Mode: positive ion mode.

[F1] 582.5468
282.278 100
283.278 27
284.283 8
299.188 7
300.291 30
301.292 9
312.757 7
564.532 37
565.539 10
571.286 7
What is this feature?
Probably Cer 36:1;O3, C36H71NO4, as [M+H]+. Retention 709 s.
Fragment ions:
- 282.278 C18H36NO+
- 300.291 C18H38NO2+
- 564.532 C36H70NO3+ (loss of H2O)

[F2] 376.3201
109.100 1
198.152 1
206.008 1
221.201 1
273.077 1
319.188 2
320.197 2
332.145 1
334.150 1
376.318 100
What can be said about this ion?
Tentative composition C24H42NO2+. A better scan would help confirm this. Retention 710 s.

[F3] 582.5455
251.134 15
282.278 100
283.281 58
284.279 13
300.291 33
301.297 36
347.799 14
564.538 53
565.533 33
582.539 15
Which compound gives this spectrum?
Probably Cer 36:1;O3, C36H71NO4, as [M+H]+. Retention 717 s.

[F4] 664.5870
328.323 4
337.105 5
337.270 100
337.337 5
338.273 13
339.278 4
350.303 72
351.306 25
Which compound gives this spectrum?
Tentative composition C39H79NNaO5+. Retention 718 s.
Fragment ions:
- 328.323 C20H42NO2+

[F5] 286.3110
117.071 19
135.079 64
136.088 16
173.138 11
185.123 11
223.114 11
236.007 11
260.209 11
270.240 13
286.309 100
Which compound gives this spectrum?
Tentative composition C18H40NO+. A better scan would help confirm this. Retention 719 s.

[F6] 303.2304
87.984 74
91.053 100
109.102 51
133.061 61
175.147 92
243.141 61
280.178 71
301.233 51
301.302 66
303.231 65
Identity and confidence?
Tentative composition C20H31O2+. A better scan would help confirm this. Some main peaks are unassigned, so the spectrum may be mixed. Retention 721 s.

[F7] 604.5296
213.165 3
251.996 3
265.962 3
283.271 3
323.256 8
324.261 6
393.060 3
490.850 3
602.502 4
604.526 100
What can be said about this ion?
Tentative composition C36H71NNaO4+. Another ion of the same compound would help confirm this. Retention 722 s.

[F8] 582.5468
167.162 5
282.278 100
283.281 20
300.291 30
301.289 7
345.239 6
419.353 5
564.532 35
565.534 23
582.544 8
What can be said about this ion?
A weak lead: Cer 36:1;O3, C36H71NO4, [M+H]+. A better scan would help confirm this. Retention 722 s.
Fragment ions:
- 282.278 C18H36NO+
- 300.291 C18H38NO2+
- 301.289 C22H37+
- 564.532 C36H70NO3+ (loss of H2O)
- 582.544 precursor

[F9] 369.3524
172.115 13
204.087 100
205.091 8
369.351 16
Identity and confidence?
Tentative composition C27H45+. A better scan would help confirm this. Some main peaks are unassigned, so the spectrum may be mixed. Retention 723 s.

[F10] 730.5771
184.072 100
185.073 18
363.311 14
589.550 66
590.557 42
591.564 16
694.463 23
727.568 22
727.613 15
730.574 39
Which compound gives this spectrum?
Tentative composition C41H81NO7P+. Retention 724 s.

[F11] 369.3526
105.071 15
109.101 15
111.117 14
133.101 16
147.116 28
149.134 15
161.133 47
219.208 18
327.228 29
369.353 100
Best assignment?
Tentative composition C27H45+. Retention 732 s.

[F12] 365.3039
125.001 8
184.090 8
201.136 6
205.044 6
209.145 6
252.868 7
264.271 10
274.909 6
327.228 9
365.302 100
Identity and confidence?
Tentative composition C21H42NaO3+. Another ion of the same compound would help confirm this. Retention 739 s.

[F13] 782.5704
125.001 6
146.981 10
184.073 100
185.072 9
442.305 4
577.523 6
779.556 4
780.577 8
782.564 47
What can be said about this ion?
Tentative composition C44H81NO8P+. Likely class: Glycerophospholipids. Retention 742 s.
Fragment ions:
- 125.001 C2H6O4P+
- 184.073 C5H15NO4P+
- 442.305 C24H45NO4P+
- 577.523 C37H69O4+
- 782.564 precursor

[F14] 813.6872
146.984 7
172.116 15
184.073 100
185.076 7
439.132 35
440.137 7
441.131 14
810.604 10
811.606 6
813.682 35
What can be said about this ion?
Probably SM 42:2;O2, C47H93N2O6P, as [M+H]+. Retention 743 s.
Fragment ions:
- 146.984 C4H4O4P+
- 184.073 C5H15NO4P+
- 813.682 precursor

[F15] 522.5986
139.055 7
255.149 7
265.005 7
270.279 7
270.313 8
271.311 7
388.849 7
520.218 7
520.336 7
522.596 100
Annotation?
Tentative composition C36H76N+. Retention 744 s.

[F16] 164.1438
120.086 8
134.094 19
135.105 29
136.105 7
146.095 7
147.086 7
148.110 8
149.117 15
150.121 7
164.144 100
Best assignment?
The ion is C11H18N+. A better scan would help confirm this. Retention 746 s.

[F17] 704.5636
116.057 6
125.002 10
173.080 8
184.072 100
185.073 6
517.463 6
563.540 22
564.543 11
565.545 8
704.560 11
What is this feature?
Tentative composition C39H79NO7P+. Retention 746 s.
Fragment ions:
- 173.080 C8H13O4+
- 184.072 C5H15NO4P+
- 563.540 C37H71O3+

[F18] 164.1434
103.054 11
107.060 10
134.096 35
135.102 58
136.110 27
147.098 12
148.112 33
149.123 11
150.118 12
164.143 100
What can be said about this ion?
C11H18N+; most likely C11H17N as [M+H]+. No structure assigned. A better scan would help confirm this. Retention 747 s.
Fragment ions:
- 134.096 C9H12N+ (loss of C2H6)
- 148.112 C10H14N+ (loss of CH4)
- 164.143 precursor

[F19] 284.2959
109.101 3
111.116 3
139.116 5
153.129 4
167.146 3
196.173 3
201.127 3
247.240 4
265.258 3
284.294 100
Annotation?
Tentative composition C18H38NO+. Retention 748 s.

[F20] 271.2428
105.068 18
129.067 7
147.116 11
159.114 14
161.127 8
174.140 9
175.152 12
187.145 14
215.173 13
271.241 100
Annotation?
Tentative composition C20H31+. Retention 750 s.

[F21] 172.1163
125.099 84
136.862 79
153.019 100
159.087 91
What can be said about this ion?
Tentative composition C9H18NS+. Some main peaks are unassigned, so the spectrum may be mixed. Retention 756 s.

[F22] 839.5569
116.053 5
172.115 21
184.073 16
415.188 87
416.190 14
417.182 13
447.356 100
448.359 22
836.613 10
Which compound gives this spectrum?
Tentative composition C48H81NaO8P+. Another ion of the same compound would help confirm this. Retention 760 s.

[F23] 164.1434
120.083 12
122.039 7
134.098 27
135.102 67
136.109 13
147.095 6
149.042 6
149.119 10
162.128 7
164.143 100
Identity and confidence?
C11H18N+; most likely C11H17N as [M+H]+. No structure assigned. A better scan would help confirm this. Retention 762 s.

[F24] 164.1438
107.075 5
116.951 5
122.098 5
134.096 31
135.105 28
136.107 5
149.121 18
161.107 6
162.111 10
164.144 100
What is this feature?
C11H18N+; most likely C11H17N as [M+H]+. No structure assigned. Retention 771 s.
Fragment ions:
- 134.096 C9H12N+ (loss of C2H6)
- 164.144 precursor

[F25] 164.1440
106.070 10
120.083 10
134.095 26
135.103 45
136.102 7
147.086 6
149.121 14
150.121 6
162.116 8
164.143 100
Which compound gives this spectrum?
C11H18N+; most likely C11H17N as [M+H]+. No structure assigned. A better scan would help confirm this. Retention 774 s.
Fragment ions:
- 134.095 C9H12N+ (loss of C2H6)
- 164.143 precursor

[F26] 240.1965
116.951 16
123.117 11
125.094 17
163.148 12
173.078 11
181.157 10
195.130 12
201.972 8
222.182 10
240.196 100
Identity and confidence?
Tentative composition C14H26NO2+. A better scan would help confirm this. Retention 779 s.

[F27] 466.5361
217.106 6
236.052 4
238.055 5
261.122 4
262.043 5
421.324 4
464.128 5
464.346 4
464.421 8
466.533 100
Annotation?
Tentative composition C32H68N+. A better scan would help confirm this. Retention 782 s.

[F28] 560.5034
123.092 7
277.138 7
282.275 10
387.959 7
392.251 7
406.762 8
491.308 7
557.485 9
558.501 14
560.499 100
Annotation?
Tentative composition C34H67NNaO3+. Another ion of the same compound would help confirm this. Retention 792 s.

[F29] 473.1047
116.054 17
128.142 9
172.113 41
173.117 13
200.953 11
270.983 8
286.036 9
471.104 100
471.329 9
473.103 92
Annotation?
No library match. Formula: undetermined. Small ions: 128.142 C8H18N+. Retention 805 s.

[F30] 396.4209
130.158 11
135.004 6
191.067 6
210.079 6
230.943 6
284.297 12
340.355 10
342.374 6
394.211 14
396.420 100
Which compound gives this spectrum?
Tentative composition C26H54NO+. A better scan would help confirm this. Retention 806 s.

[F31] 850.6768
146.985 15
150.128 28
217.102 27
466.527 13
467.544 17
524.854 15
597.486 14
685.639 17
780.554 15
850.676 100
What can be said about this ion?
The ion is C48H93NNaO9+. Another ion of the same compound would help confirm this. Retention 807 s.

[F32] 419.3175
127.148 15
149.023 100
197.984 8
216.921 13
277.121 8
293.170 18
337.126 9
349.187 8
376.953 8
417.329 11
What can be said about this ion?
Tentative composition C26H43O4+. Likely class: Benzene and substituted derivatives. Retention 813 s.
Fragment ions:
- 127.148 C9H19+
- 149.023 C8H5O3+

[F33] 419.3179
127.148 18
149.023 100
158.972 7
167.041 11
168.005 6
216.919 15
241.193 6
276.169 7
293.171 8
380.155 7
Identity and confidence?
C26H43O4+; most likely C26H42O4 as [M+H]+. No structure assigned. Likely class: Benzene and substituted derivatives. Retention 815 s.
Fragment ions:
- 127.148 C9H19+
- 149.023 C8H5O3+
- 241.193 C18H25+
- 293.171 C17H25O4+

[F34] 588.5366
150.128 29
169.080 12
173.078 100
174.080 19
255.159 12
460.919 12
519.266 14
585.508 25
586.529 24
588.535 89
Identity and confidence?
Tentative composition C36H71NNaO3+. Another ion of the same compound would help confirm this. Some main peaks are unassigned, so the spectrum may be mixed. Retention 820 s.

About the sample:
Source: Actinomyces sp. XH001
Acquired on: maXis
Material: biofilm extract
Study: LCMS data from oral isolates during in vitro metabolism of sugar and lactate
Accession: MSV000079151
